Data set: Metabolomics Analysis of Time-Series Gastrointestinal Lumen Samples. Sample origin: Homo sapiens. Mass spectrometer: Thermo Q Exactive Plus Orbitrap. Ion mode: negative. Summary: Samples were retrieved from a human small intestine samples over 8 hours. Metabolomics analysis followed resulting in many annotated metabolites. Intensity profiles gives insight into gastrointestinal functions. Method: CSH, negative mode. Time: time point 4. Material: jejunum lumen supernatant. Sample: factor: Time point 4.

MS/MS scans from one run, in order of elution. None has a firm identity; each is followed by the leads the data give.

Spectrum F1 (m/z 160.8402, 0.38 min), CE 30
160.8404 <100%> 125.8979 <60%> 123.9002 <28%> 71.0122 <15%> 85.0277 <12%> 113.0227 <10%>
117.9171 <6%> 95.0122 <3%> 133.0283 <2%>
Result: Reads as inorganic or metal-containing ion. Confidence 0.80.

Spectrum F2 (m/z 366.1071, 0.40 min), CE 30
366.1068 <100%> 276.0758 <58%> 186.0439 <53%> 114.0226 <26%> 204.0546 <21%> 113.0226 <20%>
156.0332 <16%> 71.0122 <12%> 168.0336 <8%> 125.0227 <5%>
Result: Mass differences fit C6H10O5 to 204.0546, C6H12O6 to 186.0439.

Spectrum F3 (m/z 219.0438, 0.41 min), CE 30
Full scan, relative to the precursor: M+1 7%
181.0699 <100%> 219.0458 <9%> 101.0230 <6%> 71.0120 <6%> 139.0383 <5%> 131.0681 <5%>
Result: Tentatively Mannitol, OCC(O)C(O)C(O)C(O)CO or a related isomer (C6H14O6, [M+Cl]-). The selected precursor is its M+2 isotope peak. Confidence 0.58.

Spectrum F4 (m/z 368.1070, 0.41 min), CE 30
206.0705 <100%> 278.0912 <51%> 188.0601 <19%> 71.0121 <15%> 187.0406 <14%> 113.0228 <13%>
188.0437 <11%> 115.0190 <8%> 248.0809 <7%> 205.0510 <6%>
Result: Ranked ion formulas (unconfirmed): C19H18N3O3S-, score 0.11. The spectrum may be mixed.

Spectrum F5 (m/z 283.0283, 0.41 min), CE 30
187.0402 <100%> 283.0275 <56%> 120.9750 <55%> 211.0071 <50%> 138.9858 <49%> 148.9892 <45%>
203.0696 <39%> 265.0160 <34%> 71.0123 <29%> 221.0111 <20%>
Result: The ion is C12H11O6S-. This scan alone may not settle the call.

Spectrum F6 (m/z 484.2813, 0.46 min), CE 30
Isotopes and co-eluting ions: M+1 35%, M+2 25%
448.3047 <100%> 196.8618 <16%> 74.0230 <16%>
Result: Likely Glycoursodeoxycholic acid, CC(CCC(=O)NCC(=O)O)C1CCC2C3C(O)CC4CC(O)CCC4(C)C3CCC12C or a close isomer (C26H43NO5, [M+Cl]-). This scan alone may not settle the call. Confidence 0.71.
Chance of each structure for C26H43NO5 [M+Cl]-: 19% Glycoursodeoxycholic acid, CC(CCC(=O)NCC(=O)O)C1CCC2C3C(O)CC4CC(O)CCC4(C)C3CCC12C | 7% Glycohyodeoxycholic acid, CC(CCC(=O)NCC(=O)O)C1CCC2C3CC(O)C4CC(O)CCC4(C)C3CCC12C | 7% glycodeoxycholic acid, CC(CCC(=O)NCC(=O)O)C1CCC2C3CCC4CC(O)CCC4(C)C3CC(O)C12C | 67% none of these
Peak formulas, by exact mass: 448.3047 C26H42NO5- loss of HCl

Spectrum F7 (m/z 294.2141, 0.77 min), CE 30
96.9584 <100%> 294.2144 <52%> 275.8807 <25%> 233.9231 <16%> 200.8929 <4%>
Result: The ion is C18H29O3-. The selected precursor is its M+1 isotope peak. The spectrum may be mixed.

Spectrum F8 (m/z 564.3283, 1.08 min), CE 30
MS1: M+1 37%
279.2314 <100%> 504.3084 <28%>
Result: Probably LPC 18:2, C26H50NO7P, as [M+HCOO]-. Confidence 0.82.
Peak formulas, by exact mass: 279.2314 C18H31O2- | 504.3084 C25H47NO7P- loss of C2H4O2

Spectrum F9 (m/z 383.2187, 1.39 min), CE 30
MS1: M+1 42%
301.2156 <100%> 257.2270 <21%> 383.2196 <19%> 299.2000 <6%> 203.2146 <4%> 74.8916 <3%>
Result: Tentative composition C24H31O4-. This scan alone may not settle the call. Confidence 0.67.
Peak formulas, by exact mass: 299.2000 C20H27O2- loss of C4H4O2 | 301.2156 C20H29O2- loss of C4H2O2 | 383.2196 C24H31O4- precursor

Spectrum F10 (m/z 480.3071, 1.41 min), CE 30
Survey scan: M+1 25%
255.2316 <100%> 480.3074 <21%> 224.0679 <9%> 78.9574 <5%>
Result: C23H47NO7P-; most likely C23H48NO7P as [M-H]-. No structure assigned. Likely class: Glycerophospholipids. Confidence 0.99.
Chance of each structure for C23H48NO7P [M-H]-: 30% CCCCCCCCCCCCCCCC(=O)OCC(O)COP(=O)(O)OCCN(C)C | 70% none of these
Peak formulas, by exact mass: 224.0679 C7H15NO5P- | 255.2316 C16H31O2- | 480.3074 C23H47NO7P- precursor

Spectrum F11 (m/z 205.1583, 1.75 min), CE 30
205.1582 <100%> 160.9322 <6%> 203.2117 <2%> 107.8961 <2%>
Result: Tentative composition C14H21O-.

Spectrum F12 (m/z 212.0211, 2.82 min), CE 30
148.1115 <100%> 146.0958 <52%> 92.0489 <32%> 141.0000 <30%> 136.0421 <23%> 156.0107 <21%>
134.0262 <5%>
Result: No annotation. The spectrum may be mixed.

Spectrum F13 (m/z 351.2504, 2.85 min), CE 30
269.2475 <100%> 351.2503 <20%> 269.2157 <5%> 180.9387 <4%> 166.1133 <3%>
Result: Ranked ion formulas (unconfirmed): C21H35O4-, score 0.38.

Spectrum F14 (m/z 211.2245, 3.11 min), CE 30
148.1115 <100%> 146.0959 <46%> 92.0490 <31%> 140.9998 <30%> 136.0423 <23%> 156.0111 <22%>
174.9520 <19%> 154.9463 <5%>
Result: Unknown. The spectrum may be mixed.

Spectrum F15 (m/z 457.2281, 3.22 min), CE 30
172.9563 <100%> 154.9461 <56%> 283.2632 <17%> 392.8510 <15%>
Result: Ranked ion formulas (unconfirmed): C20H41O7S2-, score 0.46. The spectrum may be mixed.

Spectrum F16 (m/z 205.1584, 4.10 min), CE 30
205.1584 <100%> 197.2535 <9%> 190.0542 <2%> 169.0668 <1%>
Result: Tentative composition C14H21O-.

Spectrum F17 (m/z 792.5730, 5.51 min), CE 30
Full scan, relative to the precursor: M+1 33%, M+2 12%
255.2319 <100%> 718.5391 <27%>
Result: Tentative composition C42H83NO10P-. Likely class: Glycerophospholipids. Confidence 0.90.
Peak formulas, by exact mass: 255.2319 C16H31O2-

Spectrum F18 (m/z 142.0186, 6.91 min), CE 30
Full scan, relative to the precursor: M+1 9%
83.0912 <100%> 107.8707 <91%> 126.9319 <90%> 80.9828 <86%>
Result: Reads as inorganic or metal-containing ion. Confidence 0.65.

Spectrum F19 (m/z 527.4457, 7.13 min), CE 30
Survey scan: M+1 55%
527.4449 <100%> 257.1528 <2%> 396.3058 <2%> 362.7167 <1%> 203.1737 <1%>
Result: Tentatively CCCCCCCCCCCCCCCCCCOC(=O)C=Cc1cc(C(C)(C)C)c(O)c(C(C)(C)C)c1 or a related isomer (C35H60O3, [M-H]-).

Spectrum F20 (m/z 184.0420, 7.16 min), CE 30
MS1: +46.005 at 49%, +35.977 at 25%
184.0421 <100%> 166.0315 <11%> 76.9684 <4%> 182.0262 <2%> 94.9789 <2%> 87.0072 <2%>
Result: Mass differences fit H2O to 166.0315.

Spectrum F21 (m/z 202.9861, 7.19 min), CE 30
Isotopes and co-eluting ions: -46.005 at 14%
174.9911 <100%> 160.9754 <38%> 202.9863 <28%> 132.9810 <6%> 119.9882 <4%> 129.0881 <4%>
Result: Ranked ion formulas (unconfirmed): C3H9O6P2-, score 0.14. Mass differences fit CO to 174.9911, C2H2O to 160.9754.

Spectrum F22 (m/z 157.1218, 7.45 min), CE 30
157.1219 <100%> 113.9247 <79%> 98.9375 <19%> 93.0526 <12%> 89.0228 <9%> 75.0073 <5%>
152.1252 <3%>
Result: No confident match or formula.

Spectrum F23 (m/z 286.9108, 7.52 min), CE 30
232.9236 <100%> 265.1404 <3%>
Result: Reads as inorganic or metal-containing ion. Confidence 0.65.

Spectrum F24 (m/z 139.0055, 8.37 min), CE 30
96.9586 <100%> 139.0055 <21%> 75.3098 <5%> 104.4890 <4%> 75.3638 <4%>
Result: C3H7O4S-; most likely C3H8O4S as [M-H]-. No structure assigned. This scan alone may not settle the call. Confidence 0.81.
Chance of each structure for C3H8O4S [M-H]-: 13% 3-hydroxypropane-1-sulfonic acid, O=S(=O)(O)CCCO | 9% propan-2-yl hydrogen sulfate, CC(C)OS(=O)(=O)O | 8% propyl hydrogen sulfate, CCCOS(=O)(=O)O | 70% none of these
Peak formulas, by exact mass: 96.9586 HO4S- loss of C3H6 | 139.0055 C3H7O4S- precursor

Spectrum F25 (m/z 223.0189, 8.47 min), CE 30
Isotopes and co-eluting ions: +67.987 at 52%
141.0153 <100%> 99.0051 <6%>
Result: Ranked ion formulas (unconfirmed): C5H7N2O8-, score 0.16.

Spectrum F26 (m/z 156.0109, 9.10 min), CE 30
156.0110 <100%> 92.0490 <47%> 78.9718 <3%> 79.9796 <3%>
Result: Ranked ion formulas (unconfirmed): C6H6NO2S-, score 0.68. The first would be C6H7NO2S as [M-H]-.

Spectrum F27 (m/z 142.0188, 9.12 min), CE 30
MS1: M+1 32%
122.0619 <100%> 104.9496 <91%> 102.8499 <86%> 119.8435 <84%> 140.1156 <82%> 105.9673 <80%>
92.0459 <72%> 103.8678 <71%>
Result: Reads as inorganic or metal-containing ion. Confidence 0.65.

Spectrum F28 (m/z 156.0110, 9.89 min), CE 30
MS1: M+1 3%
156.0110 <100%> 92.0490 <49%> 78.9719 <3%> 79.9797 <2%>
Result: Ranked ion formulas (unconfirmed): C6H6NO2S-, score 0.62. The first would be C6H7NO2S as [M-H]-.

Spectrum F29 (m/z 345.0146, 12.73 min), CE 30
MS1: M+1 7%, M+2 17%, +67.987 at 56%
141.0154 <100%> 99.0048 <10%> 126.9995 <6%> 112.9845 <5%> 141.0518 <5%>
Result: Probably not a sample metabolite as such: salt cluster ion, C8H13O9Na4-. Confidence 0.84.
